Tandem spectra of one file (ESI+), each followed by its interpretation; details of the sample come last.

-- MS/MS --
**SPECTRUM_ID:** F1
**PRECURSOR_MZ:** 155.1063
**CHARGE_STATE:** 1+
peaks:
67.0542 100 "C5H7+ loss of C4H8O2"
109.1010 77 "C8H13+ loss of CH2O2"
95.0854 50 "C7H11+ loss of C2H4O2"
81.0698 35 "C6H9+ loss of C3H6O2"
128.1068 23
57.0337 23 "C3H5O+ loss of C6H10O"
155.1064 22 "precursor"
55.0544 19 "C4H7+ loss of C5H8O2"
81.0334 18 "C5H5O+ loss of C4H10O"
71.0491 17 "C4H7O+ loss of C5H8O"
69.0698 15 "C5H9+ loss of C4H6O2"
137.0959 15 "C9H13O+ loss of H2O"
71.0127 15 "C3H3O2+ loss of C6H12"
85.0283 14 "C4H5O2+ loss of C5H10"
113.9635 14
99.0439 13 "C5H7O2+ loss of C4H8"
93.0697 13 "C7H9+ loss of C2H6O2"
109.0283 13
Interpretation: C9H15O2+; most likely C9H14O2 as [M+H]+. No structure assigned. RT = 4 s

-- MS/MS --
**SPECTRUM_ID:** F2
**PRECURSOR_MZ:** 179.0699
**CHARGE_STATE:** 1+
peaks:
179.0700 100 "precursor"
137.0820 44
161.0594 22 "C10H9O2+ loss of H2O"
133.0646 22 "C9H9O+ loss of CH2O2"
105.0698 21 "C8H9+ loss of C2H2O3"
161.1321 13
81.0698 12 "C6H9+ loss of C4H2O3"
95.0854 12 "C7H11+ loss of C3O3"
95.0490 10 "C6H7O+ loss of C4H4O2"
95.0601 9
151.0751 8 "C9H11O2+ loss of CO"
57.0337 8 "C3H5O+ loss of C7H6O2"
137.0598 7 "C8H9O2+ loss of C2H2O"
119.0854 7
133.1010 7
123.0075 6
119.0489 5 "C8H7O+ loss of C2H4O2"
135.0438 5 "C8H7O2+ loss of C2H4O"
Interpretation: C10H11O3+; most likely C10H10O3 as [M+H]+. No structure assigned. RT = 6 s

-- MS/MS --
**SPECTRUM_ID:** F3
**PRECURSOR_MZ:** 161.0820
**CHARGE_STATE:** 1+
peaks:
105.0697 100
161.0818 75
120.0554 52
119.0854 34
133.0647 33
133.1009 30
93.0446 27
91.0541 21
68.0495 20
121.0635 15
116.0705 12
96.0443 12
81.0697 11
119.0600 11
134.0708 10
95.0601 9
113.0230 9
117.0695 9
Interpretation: Tentative composition C8H9N4+. RT = 12 s

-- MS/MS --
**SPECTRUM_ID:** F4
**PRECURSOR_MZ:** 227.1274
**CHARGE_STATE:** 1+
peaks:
113.9635 100
131.9740 71
69.0698 40 "C5H9+ loss of C7H10O4"
83.0854 29 "C6H11+ loss of C6H8O4"
97.1011 27 "C7H13+ loss of C5H6O4"
57.0701 25 "C4H9+ loss of C8H10O4"
95.0853 19 "C7H11+ loss of C5H8O4"
209.1162 19 "C12H17O3+ loss of H2O"
227.1272 16 "precursor"
55.0545 16 "C4H7+ loss of C8H12O4"
93.0698 15 "C7H9+ loss of C5H10O4"
71.0854 15 "C5H11+ loss of C7H8O4"
128.0340 14
81.0698 13 "C6H9+ loss of C6H10O4"
121.1010 13 "C9H13+ loss of C3H6O4"
109.1010 12 "C8H13+ loss of C4H6O4"
171.1167 11
107.0857 11 "C8H11+ loss of C4H8O4"
Interpretation: C12H19O4+; most likely C12H18O4 as [M+H]+. No structure assigned. RT = 11 s

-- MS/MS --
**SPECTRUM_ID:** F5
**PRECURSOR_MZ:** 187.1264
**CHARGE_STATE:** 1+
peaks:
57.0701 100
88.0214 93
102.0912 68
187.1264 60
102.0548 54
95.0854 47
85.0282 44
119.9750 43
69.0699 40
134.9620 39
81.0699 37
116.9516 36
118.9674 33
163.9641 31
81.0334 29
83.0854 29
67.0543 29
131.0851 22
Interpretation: Likely inorganic or metal-containing ion. A better scan would help confirm this. RT = 12 s

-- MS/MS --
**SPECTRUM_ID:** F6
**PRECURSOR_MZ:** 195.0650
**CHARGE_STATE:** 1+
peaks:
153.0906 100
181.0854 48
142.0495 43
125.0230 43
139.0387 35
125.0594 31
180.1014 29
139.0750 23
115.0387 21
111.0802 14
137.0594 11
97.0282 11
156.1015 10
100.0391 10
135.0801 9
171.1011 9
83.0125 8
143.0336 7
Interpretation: C10H11O4+; most likely C10H10O4 as [M+H]+. No structure assigned. Some main peaks are unassigned, so the spectrum may be mixed. RT = 11 s

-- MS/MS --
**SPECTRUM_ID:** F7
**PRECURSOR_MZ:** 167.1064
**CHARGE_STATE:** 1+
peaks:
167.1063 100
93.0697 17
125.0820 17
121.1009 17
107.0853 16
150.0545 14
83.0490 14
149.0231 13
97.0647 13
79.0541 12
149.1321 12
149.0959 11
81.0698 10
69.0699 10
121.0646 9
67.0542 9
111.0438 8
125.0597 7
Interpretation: Mass differences fit H2O to 149.0959, CH2O2 to 121.1009, C2H6O to 121.0646, C2H4O2 to 107.0853. By mass alone: 149.0959 C10H13O+, 125.0597 C7H9O2+, 121.1009 C9H13+, 121.0646 C8H9O+, 111.0438 C6H7O2+, 107.0853 C8H11+, 97.0647 C6H9O+, 93.0697 C7H9+, 83.0490 C5H7O+, 81.0698 C6H9+, 79.0541 C6H7+, 69.0699 C5H9+, 67.0542 C5H7+. RT = 7 s

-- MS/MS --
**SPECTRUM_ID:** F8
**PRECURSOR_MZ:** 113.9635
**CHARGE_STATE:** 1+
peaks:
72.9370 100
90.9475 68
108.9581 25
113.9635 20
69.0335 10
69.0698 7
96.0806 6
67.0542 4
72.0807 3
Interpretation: Likely iron adduct ion: FeC2H4NO+. RT = 14 s

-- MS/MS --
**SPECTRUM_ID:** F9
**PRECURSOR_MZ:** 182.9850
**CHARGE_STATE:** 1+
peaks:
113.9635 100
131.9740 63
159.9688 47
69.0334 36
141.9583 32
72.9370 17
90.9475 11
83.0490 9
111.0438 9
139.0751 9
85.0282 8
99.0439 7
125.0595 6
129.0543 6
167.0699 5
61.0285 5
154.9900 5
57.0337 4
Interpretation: Likely inorganic or metal-containing ion. RT = 14 s

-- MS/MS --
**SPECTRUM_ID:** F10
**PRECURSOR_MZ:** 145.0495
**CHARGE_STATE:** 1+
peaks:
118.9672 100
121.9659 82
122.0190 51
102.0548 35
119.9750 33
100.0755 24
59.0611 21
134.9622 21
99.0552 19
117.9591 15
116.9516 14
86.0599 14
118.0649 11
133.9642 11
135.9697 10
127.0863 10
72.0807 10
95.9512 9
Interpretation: Ion formula C6H9O4+; adduct and structure open. A better scan would help confirm this. Some main peaks are unassigned, so the spectrum may be mixed. RT = 12 s

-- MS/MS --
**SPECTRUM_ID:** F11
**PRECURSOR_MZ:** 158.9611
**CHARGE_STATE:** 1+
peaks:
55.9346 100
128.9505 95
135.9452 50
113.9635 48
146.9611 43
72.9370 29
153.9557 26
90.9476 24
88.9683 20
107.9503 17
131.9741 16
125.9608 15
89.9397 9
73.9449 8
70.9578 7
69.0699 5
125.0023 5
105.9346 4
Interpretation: Likely inorganic or metal-containing ion. RT = 13 s

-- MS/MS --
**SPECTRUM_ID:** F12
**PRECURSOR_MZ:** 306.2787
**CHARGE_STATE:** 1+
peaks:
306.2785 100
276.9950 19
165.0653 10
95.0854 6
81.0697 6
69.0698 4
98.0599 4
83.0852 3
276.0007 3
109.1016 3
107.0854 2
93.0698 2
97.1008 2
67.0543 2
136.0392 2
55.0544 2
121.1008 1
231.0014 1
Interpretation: Tentative composition C20H36NO+. RT = 11 s

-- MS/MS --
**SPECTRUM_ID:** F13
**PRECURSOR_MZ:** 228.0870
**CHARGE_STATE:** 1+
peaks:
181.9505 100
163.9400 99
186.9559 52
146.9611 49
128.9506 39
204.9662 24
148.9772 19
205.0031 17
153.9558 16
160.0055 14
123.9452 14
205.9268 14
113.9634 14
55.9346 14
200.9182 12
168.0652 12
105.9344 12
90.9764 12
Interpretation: Mass differences fit C2H4O2 to 168.0652. By mass alone: 168.0652 C8H10NO3+. RT = 13 s

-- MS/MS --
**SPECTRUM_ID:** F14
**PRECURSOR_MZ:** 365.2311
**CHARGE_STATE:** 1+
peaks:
329.2102 100 "C21H29O3+ loss of 2 H2O"
306.2788 79
347.2224 66
189.1638 58 "C14H21+ loss of C7H12O5"
109.1012 56 "C8H13+"
121.1010 42 "C9H13+"
95.0856 34 "C7H11+"
311.2007 34 "C21H27O2+ loss of 3 H2O"
81.0698 32 "C6H9+"
119.0854 30 "C9H11+"
123.0437 27 "C7H7O2+"
69.0701 27 "C5H9+"
147.1162 26 "C11H15+"
67.0544 26 "C5H7+"
187.1481 26 "C14H19+ loss of C7H14O5"
141.0547 15 "C7H9O3+"
243.1379 14
221.1167 14 "C13H17O3+ loss of C8H16O2"
Interpretation: C21H33O5+; most likely C21H32O5 as [M+H]+. No structure assigned. RT = 10 s

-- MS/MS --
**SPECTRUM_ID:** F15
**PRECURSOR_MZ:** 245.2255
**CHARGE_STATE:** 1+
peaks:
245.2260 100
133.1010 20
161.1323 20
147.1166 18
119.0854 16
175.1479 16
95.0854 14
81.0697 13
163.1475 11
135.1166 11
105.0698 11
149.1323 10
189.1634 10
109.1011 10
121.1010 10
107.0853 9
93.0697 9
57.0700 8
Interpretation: Mass differences fit C4H8 to 189.1634. By mass alone: 163.1475 C12H19+, 161.1323 C12H17+, 149.1323 C11H17+, 147.1166 C11H15+, 135.1166 C10H15+, 133.1010 C10H13+, 121.1010 C9H13+, 119.0854 C9H11+, 109.1011 C8H13+, 107.0853 C8H11+, 105.0698 C8H9+, 95.0854 C7H11+, 93.0697 C7H9+, 81.0697 C6H9+, 57.0700 C4H9+. RT = 8 s

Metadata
Organism or sample type: Alternaria
Instrument: Q Exactive
Extract: ethyl acetate
Time: 3 weeks
Material: fungal culture extract
Method: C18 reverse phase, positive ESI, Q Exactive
Project: Chemical and Genetic Fungal Diversity
Keywords: LCMS, ALTERNARIA
